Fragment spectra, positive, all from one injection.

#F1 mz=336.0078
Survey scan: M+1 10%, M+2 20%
strong (>30%): 70.063 74.060 [C3H8NO+] 106.053 140.066 185.078 245.083
Assignment: The ion is C8H15KN3O5S2+. Class: Carboxylic acids and derivatives. Another ion of the same compound would help confirm this. Confidence 0.98. Observed at 7.2 min.

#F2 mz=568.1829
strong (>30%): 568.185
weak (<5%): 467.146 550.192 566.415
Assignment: The ion is C20H35NNaO16+. Another ion of the same compound would help confirm this. Observed at 7.2 min.

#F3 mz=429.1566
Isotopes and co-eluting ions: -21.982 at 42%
strong (>30%): 70.066 [C4H8N+] 123.050 243.092 [C5H15N4O7+ loss of C10H11NaO2] 243.109 309.101 358.124 429.160 [precursor]
medium (5-30%): 72.078 143.030 143.041 199.103 [C4H15N4O5+] 209.040 209.069 225.091 226.064 243.077 [C13H11N2O3+ loss of C2H15N2NaO6] 292.097 [C9H19NNaO8+ loss of C6H7N3O] 292.133 314.122 358.106 358.135 411.142 412.128 [C15H23N3NaO9+ loss of NH3]
Assignment: Ion formula probably C15H26N4NaO9+. Another ion of the same compound would help confirm this. Confidence 0.73. Observed at 7.2 min.

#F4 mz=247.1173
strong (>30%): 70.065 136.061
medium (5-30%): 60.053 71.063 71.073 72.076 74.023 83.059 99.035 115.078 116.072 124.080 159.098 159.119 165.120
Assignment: Small ions: 74.023 C2H4NO2+, 70.065 C4H8N+. No confident formula. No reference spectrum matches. The spectrum may be mixed. Observed at 7.1 min.

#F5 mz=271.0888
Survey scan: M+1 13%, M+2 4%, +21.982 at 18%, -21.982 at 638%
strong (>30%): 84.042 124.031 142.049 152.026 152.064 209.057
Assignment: The ion is C9H16N2NaO6+. A better scan would help confirm this. Observed at 7.0 min.

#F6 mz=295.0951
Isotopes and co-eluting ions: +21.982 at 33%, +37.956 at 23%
strong (>30%): 56.050 [C3H6N+] 70.065 [C4H8N+] 74.019 75.026 [C3H7S+] 84.046 [C4H6NO+] 102.053 130.046 131.019 149.023 [C8H5O3+ loss of C2H14N2O3S] 166.055 168.067 [C5H14NO3S+ loss of C5H5NO3] 204.079 214.062
medium (5-30%): 127.037 130.051 [C5H8NO3+ loss of C5H11NO3S] 155.082 [C7H11N2O2+ loss of C3H8O4S] 168.043 185.088 186.070 214.079 231.093
Assignment: Tentatively gamma-Glutamyl-methionine sulfoxide, C[S+]([O-])CCC(NC(=O)CCC(N)C(=O)O)C(=O)O (C10H18N2O6S, [M+H]+). Class: Carboxylic acids and derivatives. A better scan would help confirm this. Confidence 0.50. Observed at 7.1 min.
Ranked candidates for C10H18N2O6S [M+H]+: 50% gamma-Glutamyl-methionine sulfoxide, C[S+]([O-])CCC(NC(=O)CCC(N)C(=O)O)C(=O)O | 4% C[S+]([O-])CCC(NC(=O)C(N)CCC(=O)O)C(=O)O | 46% not listed

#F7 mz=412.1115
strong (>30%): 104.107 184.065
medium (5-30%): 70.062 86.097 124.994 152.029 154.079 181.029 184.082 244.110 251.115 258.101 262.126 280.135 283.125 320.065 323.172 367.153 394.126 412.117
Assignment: Small ions: 104.107 C5H14NO+, 86.097 C5H12N+. No confident formula. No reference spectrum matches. Observed at 7.2 min.

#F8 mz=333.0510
strong (>30%): 70.065 [C4H8N+] 97.021 106.026 112.086 123.053 136.071 159.080 178.056
Assignment: Ion formula probably C10H18KN2O6S+. Another ion of the same compound would help confirm this. Confidence 0.51. The spectrum may be mixed. Observed at 7.1 min.

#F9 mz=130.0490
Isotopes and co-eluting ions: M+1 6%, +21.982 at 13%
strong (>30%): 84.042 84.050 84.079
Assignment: Ion formula probably C5H8NO3+. Some main peaks are unassigned, so the spectrum may be mixed. Observed at 7.1 min.

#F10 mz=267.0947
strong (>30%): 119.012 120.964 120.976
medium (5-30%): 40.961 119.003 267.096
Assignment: [M+Na]+ of C10H16N2O5; a weak lead is Prolylglutamic acid, O=C(O)CCC(NC(=O)C1CCCN1)C(=O)O or something close to it. Another ion of the same compound would help confirm this. Confidence 0.56. The spectrum may be mixed. Observed at 7.1 min.

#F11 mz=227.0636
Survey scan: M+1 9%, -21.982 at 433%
strong (>30%): 110.070
medium (5-30%): 83.062 84.041 [C2H7NNaO+ loss of C5H5NO4] 84.048 93.042 [C3H6N2Na+ loss of C4H6O5] 95.055 95.063 122.065 124.083 156.064 [C5H11NNaO3+ loss of C2HNO2] 156.072
weak (<5%): 68.051 130.053 138.066 142.054 146.063 152.033 164.069
Assignment: [M+Na]+ of C7H12N2O5, probably Glutamylglycine, NC(CCC(=O)NCC(=O)O)C(=O)O. Another ion of the same compound would help confirm this. Confidence 0.73. Observed at 7.1 min.

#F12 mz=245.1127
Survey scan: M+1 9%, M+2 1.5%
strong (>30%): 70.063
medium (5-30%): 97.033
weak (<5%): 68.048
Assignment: The ion is C10H17N2O5+. A better scan would help confirm this. Observed at 7.1 min.

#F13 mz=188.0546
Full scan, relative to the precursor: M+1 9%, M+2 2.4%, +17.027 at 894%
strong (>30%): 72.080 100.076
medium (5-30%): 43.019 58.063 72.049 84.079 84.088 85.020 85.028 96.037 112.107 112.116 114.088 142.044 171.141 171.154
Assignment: The ion is C7H10NO5+. Some main peaks are unassigned, so the spectrum may be mixed. Observed at 7.1 min.

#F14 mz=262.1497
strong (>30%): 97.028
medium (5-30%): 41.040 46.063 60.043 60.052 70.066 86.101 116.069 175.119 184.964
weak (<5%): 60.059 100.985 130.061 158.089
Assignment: Small ions: 116.069 C5H10NO2+, 70.066 C4H8N+, 41.040 C3H5+. No confident formula. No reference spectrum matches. Observed at 7.1 min.

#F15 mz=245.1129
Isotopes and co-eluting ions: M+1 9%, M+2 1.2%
strong (>30%): 70.065 [C4H8N+ loss of C6H9NO5]
weak (<5%): 97.030
Assignment: [M+H]+ of C10H16N2O5; a weak lead is Prolylglutamic acid, O=C(O)CCC(NC(=O)C1CCCN1)C(=O)O or something close to it. Class: Carboxylic acids and derivatives. Confidence 0.62. Observed at 7.1 min.
Ranked candidates for C10H16N2O5 [M+H]+: 62% Prolylglutamic acid, O=C(O)CCC(NC(=O)C1CCCN1)C(=O)O | 38% not listed

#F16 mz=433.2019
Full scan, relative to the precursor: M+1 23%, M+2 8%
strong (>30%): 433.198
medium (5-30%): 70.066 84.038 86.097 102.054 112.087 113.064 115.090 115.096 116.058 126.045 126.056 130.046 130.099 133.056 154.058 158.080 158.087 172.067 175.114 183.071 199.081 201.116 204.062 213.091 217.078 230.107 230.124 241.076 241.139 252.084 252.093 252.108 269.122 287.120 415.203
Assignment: Losses from the precursor: C8H13NO5 to 230.124. Small ions: 102.054 C4H8NO2+, 86.097 C5H12N+, 70.066 C4H8N+. No confident formula. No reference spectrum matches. Observed at 7.2 min.

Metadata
Source: Homo sapiens
Mass spectrometer: ABI Sciex 6600 TripleTOF
Genotype: circLARP2 knockout
Material: Cultured cells
Strain: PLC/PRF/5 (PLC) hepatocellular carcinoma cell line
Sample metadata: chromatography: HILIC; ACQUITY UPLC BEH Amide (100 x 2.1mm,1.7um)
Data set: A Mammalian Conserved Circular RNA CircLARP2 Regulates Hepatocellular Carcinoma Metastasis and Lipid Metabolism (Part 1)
